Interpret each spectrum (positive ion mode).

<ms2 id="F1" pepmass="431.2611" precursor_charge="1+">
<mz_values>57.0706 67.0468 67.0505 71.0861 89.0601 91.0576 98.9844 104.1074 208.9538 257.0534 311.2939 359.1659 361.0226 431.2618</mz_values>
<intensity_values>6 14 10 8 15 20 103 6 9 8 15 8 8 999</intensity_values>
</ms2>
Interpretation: Ion C20H40NaO8+, likely [M+Na]+ of C20H40O8; structure open. Another ion of the same compound would help confirm this. RT 24.0 min.
Peak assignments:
  57.0706 C4H9+
  71.0861 C5H11+
  89.0601 C4H9O2+
  431.2618 C20H40NaO8+ precursor

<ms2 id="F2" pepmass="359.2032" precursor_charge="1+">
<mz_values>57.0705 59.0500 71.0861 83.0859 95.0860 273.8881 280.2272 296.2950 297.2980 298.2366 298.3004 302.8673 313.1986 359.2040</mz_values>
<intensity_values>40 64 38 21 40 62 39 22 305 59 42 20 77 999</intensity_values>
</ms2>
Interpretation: Losses from the precursor: CH2O2 to 313.1986. Fragments with one fitting formula: 95.0860 C7H11+, 83.0859 C6H11+, 71.0861 C5H11+, 57.0705 C4H9+. No confident formula. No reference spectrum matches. RT 24.1 min.

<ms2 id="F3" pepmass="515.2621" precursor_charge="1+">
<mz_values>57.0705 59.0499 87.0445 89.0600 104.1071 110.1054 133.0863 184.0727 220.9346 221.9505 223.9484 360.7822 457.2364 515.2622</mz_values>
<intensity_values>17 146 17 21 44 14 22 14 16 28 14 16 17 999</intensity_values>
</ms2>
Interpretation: Fragments with one fitting formula: 133.0863 C6H13O3+, 104.1071 C5H14NO+, 89.0600 C4H9O2+, 87.0445 C4H7O2+, 59.0499 C3H7O+, 57.0705 C4H9+. Possible markers: 133.0863 (polyethylene glycol unit), 104.1071 (choline). No confident formula. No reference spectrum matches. RT 24.2 min.

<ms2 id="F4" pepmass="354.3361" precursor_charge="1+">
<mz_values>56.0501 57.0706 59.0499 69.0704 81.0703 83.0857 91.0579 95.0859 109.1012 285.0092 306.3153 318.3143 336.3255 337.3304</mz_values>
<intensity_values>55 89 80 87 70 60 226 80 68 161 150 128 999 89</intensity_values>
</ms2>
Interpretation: Composition C22H44NO2+; not identified further. RT 24.2 min.

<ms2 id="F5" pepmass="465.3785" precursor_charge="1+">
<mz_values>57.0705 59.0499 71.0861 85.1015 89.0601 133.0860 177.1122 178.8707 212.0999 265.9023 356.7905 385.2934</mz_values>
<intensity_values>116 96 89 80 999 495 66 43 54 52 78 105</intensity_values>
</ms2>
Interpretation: Ion C25H53O7+, likely [M+H]+ of C25H52O7; structure open. RT 24.2 min.
Candidates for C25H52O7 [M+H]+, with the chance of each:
  CCCCCCCCCCCCCOCCOCCOCCOCCOCCOCCO, p=0.34
  CCCCCCCCCCCCOCC(C)OCCOCCOCCOCCOCCO (in silico), p=0.03
  CCCCCCCCCCCCOCCCOCCOCCOCCOCCOCCO (in silico), p=0.03
  something else, p=0.60
Peak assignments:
  57.0705 C4H9+
  59.0499 C3H7O+
  71.0861 C5H11+
  85.1015 C6H13+

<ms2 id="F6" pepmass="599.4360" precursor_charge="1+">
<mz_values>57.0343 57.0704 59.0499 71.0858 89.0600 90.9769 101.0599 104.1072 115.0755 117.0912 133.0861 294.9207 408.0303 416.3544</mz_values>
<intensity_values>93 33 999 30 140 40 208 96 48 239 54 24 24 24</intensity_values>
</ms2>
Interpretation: [M+H]+ of C30H62O11; a weak lead is CC(O)COC(C)COC(C)COC(C)COC(C)COCC(C)OCC(C)OCC(C)OCC(C)OCC(C)O or something close to it. RT 24.2 min.
Candidates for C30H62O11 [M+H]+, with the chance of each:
  PPG (10), CC(O)COC(C)COC(C)COC(C)COC(C)COC(C)COC(C)COC(C)COC(C)COC(C)CO, p=0.30
  CC(O)COC(C)COC(C)COC(C)COC(C)COCC(C)OCC(C)OCC(C)OCC(C)OCC(C)O, p=0.13
  something else, p=0.57
Peak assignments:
  57.0343 C3H5O+
  59.0499 C3H7O+
  89.0600 C4H9O2+
  101.0599 C5H9O2+
  115.0755 C6H11O2+
  117.0912 C6H13O2+
  133.0861 C6H13O3+

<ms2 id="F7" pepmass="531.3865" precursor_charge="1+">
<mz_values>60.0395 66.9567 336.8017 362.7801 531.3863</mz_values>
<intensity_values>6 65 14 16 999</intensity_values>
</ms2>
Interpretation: Composition C27H56NaO8+; not identified further. Another ion of the same compound would help confirm this. RT 24.3 min.

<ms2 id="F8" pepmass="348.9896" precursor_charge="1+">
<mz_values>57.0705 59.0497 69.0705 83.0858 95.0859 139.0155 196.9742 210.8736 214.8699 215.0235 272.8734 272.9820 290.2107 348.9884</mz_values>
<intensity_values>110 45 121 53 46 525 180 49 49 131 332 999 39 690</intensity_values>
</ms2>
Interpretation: Fragments with one fitting formula: 83.0858 C6H11+, 69.0705 C5H9+, 57.0705 C4H9+. No confident formula. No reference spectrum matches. RT 24.3 min.

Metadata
Organism or sample type: Vulcanidas insolatus
Acquired on: Q Exactive
Preparation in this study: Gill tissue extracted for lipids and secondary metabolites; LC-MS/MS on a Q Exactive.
Sample metadata: material: gill tissue
Study: Bathymodiolus comp
Tags: metabolomics
